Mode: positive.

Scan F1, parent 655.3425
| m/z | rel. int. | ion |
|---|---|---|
| 70.065 | 171 | C4H8N+ |
| 91.876 | 42 |  |
| 114.091 | 41 | C6H12NO+ |
| 116.071 | 43 | C5H10NO2+ |
| 138.003 | 45 | C2H4NO6+ |
| 185.840 | 41 |  |
| 261.084 | 53 |  |
| 336.189 | 83 | C15H27N3NaO4+ |
| 358.138 | 443 | C16H21N3NaO5+ |
| 397.749 | 47 |  |
| 411.146 | 51 |  |
| 411.197 | 353 |  |
| 454.274 | 49 |  |
| 457.207 | 585 |  |
| 458.209 | 66 |  |
| 485.927 | 49 |  |
| 510.267 | 158 | C25H37N5NaO5+ |
| 522.156 | 48 |  |
| 556.271 | 657 |  |
| 569.728 | 48 |  |
| 655.342 | 999 | precursor |
-> C31H48N6NaO8+; most likely C31H48N6O8 as [M+Na]+. No structure assigned. Estimated probability 0.94. tR 185 s.

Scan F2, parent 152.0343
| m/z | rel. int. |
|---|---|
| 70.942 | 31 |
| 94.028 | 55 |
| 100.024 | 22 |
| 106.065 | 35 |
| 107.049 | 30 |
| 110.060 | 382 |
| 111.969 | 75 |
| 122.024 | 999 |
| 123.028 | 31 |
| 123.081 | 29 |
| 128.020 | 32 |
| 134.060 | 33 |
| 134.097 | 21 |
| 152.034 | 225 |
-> Precursor loses CH2O to 122.024. tR 89 s.

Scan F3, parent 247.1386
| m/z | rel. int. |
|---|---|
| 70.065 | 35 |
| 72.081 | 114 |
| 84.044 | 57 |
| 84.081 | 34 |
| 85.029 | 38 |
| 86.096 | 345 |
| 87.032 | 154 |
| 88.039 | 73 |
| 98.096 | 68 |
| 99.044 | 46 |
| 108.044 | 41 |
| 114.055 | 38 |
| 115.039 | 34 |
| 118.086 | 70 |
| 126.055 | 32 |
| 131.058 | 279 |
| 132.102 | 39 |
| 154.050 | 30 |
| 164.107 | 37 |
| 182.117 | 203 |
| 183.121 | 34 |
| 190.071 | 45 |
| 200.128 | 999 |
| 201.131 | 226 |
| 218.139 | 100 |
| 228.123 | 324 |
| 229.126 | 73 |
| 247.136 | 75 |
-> Tentative composition C9H19N4O4+. This spectrum alone may not be enough to confirm it. tR 29 s.

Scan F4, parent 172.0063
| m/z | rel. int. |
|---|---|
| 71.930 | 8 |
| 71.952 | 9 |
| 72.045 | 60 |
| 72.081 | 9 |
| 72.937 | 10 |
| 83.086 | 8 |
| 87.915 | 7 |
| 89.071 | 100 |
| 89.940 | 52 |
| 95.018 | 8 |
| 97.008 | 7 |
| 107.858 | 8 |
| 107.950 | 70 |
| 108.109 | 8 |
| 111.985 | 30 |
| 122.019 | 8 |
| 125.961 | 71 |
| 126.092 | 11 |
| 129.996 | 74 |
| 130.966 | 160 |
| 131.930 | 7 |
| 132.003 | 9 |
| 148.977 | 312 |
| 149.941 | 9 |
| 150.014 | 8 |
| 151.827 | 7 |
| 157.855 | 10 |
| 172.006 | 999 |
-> Precursor loses C2H2O to 129.996. tR 82 s.

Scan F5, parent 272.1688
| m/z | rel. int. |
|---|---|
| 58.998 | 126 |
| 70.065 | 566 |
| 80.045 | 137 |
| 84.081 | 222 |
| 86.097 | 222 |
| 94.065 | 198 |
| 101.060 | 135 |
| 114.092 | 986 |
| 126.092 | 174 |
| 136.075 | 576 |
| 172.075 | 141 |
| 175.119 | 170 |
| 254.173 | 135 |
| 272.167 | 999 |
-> Small ions: 126.092 C7H12NO+, 114.092 C6H12NO+, 101.060 C5H9O2+, 94.065 C6H8N+, 86.097 C5H12N+, 84.081 C5H10N+, 70.065 C4H8N+. tR 116 s.

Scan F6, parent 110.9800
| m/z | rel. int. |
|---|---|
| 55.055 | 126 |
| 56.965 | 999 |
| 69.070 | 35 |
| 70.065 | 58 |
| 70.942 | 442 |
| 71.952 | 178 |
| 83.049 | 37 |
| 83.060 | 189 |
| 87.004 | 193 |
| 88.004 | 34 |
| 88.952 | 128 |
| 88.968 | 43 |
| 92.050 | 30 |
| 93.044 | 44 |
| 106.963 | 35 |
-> Unassigned. tR 118 s.

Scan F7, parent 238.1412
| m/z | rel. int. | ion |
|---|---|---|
| 67.054 | 35 | C5H7+ |
| 78.105 | 29 |  |
| 79.054 | 27 | C6H7+ |
| 81.070 | 32 | C6H9+ |
| 84.081 | 31 | C5H10N+ |
| 93.070 | 48 | C7H9+ |
| 95.049 | 35 | C6H7O+ |
| 95.085 | 144 | C7H11+ |
| 105.070 | 32 | C8H9+ |
| 107.049 | 35 | C7H7O+ |
| 109.065 | 36 | C7H9O+ |
| 109.101 | 66 | C8H13+ |
| 123.080 | 33 | C8H11O+ |
| 177.128 | 102 |  |
| 186.044 | 63 |  |
| 238.141 | 999 | precursor |
-> Tentative composition C11H21NNaO3+. This ion alone may not settle the call. Estimated probability 0.86. tR 214 s.

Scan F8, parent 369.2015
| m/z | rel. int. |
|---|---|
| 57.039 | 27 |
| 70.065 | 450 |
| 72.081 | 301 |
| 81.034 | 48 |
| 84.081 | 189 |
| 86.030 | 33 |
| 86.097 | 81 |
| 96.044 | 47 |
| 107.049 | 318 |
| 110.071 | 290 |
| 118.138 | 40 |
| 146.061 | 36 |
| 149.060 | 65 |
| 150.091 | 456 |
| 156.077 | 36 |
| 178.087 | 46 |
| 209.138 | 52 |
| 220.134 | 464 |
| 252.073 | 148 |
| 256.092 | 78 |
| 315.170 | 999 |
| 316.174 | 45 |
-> Candidate ion formulas, none certain: C18H29N2O6+, score 0.46. Precursor loses 3 H2O to 315.170. Small ions: 150.091 C9H12NO+, 110.071 C5H8N3+, 86.097 C5H12N+, 84.081 C5H10N+, 72.081 C4H10N+, 70.065 C4H8N+. tR 41 s.

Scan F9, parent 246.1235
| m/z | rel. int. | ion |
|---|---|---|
| 50.942 | 37 |  |
| 70.066 | 69 | C4H8N+ |
| 72.081 | 221 | C4H10N+ |
| 86.097 | 228 | C5H12N+ |
| 95.086 | 53 | C7H11+ |
| 103.025 | 49 |  |
| 111.937 | 53 |  |
| 120.081 | 210 | C8H10N+ |
| 131.085 | 72 | C10H11+ |
| 137.096 | 47 | C9H13O+ |
| 151.050 | 74 | C7H7N2O2+ (loss of C6H9N) |
| 153.102 | 57 | C8H13N2O+ (loss of C5H3NO) |
| 171.033 | 113 |  |
| 202.134 | 193 | C12H16N3+ (loss of CO2) |
| 209.048 | 68 |  |
| 227.059 | 866 |  |
| 228.064 | 188 |  |
| 228.113 | 999 | C13H14N3O+ (loss of H2O) |
| 246.124 | 206 | precursor |
-> Tentative composition C13H16N3O2+. Estimated probability 0.55. tR 195 s.

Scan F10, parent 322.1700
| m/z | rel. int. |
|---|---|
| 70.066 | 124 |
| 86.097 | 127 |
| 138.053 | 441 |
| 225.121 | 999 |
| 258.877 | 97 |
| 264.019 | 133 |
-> Small ions: 86.097 C5H12N+, 70.066 C4H8N+. tR 100 s.

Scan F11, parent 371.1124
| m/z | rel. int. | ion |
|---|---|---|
| 67.055 | 39 | C5H7+ |
| 84.081 | 37 |  |
| 93.070 | 52 | C7H9+ |
| 95.085 | 56 | C7H11+ |
| 107.086 | 50 | C8H11+ |
| 109.101 | 38 | C8H13+ |
| 123.080 | 48 | C8H11O+ |
| 133.102 | 41 | C10H13+ |
| 145.101 | 43 | C11H13+ |
| 159.117 | 66 | C12H15+ |
| 169.087 | 32 | C9H13O3+ |
| 173.132 | 41 |  |
| 174.149 | 38 |  |
| 181.049 | 89 | C9H9O4+ |
| 203.070 | 126 | C12H11O3+ |
| 210.149 | 39 |  |
| 211.147 | 46 |  |
| 228.159 | 37 |  |
| 246.169 | 111 |  |
| 255.210 | 37 |  |
| 311.091 | 527 | C18H15O5+ (loss of C2H4O2) |
| 313.064 | 32 |  |
| 328.094 | 45 |  |
| 335.233 | 52 |  |
| 339.087 | 40 | C19H15O6+ (loss of CH4O) |
| 353.248 | 172 |  |
| 356.088 | 35 |  |
| 371.112 | 999 | precursor |
-> Tentative composition C20H19O7+. Estimated probability 0.79. tR 228 s.

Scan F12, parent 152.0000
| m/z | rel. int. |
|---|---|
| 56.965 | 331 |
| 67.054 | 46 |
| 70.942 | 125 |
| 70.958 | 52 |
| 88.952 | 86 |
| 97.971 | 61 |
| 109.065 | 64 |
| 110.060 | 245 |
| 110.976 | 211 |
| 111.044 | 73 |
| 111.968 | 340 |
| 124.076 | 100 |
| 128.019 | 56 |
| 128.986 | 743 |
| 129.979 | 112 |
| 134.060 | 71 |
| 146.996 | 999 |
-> Unknown. tR 120 s.

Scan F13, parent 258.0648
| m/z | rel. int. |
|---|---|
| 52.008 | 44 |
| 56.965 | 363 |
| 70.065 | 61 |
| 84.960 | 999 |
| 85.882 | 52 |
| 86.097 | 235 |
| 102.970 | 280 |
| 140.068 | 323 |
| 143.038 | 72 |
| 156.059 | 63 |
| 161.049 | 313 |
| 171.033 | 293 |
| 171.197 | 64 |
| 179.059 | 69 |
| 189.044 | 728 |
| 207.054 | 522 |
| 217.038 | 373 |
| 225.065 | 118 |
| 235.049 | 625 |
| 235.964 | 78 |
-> Small ions: 86.097 C5H12N+, 70.065 C4H8N+. tR 120 s.

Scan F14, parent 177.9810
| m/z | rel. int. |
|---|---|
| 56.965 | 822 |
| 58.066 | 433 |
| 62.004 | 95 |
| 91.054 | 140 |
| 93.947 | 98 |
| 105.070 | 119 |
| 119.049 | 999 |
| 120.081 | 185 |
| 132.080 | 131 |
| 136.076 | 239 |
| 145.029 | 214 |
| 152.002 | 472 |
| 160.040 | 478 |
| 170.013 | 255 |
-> Probably not a sample metabolite as such: calcium adduct ion, CaC6H4NO3+. Estimated probability 0.56. tR 64 s.

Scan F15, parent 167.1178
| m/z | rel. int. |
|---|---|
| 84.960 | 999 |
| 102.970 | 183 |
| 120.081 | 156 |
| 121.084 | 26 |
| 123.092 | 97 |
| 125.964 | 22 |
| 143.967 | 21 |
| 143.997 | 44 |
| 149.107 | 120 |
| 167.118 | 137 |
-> Composition C9H15N2O+; not identified further. This scan alone may not settle the call. Some main peaks are unassigned, so the spectrum may be mixed. tR 120 s.

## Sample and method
Organism: Mus musculus
Mass spectrometer: Q Exactive
Treatment: BBS (control)
Latitude and longitude as deposited: 42.06 N, 87.67 W
Material: stool
Extract: methanol-water (1:1)
Strain: C57BL/6N
Method: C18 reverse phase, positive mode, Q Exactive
Sleep: sleep deprivation
Time: pre sleep deprivation
Data set: ONR Primary - Stool
